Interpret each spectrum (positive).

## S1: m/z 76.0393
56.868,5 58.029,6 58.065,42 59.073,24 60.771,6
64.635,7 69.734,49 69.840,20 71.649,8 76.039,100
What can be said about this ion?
Ion formula C2H6NO2+; adduct and structure open. Much of the strong signal is not assigned to this ion.

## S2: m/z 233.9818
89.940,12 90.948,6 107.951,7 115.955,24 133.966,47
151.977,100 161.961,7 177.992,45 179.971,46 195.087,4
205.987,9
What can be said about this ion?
Reads as inorganic or metal-containing ion.

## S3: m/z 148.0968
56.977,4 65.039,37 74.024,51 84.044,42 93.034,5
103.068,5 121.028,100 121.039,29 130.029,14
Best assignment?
Ion formula C6H14NO3+; adduct and structure open.

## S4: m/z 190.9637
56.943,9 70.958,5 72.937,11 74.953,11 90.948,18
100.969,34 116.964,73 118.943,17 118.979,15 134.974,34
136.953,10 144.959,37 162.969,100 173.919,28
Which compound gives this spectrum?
Reads as inorganic or metal-containing ion.

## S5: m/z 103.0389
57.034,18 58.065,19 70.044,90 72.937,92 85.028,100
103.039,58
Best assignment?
Ion C4H7O3+, likely [M+H]+ of C4H6O3; structure open. Much of the strong signal is not assigned to this ion.

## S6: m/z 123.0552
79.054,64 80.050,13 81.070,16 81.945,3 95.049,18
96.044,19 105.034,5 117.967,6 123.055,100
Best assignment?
Ion formula C6H7N2O+; adduct and structure open.

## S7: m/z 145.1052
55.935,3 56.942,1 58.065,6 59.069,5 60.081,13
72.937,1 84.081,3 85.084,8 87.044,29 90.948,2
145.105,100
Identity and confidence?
Precursor loses C2H4O2 to 85.084.

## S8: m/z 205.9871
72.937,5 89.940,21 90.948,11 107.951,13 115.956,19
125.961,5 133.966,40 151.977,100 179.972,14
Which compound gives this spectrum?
Reads as inorganic or metal-containing ion.
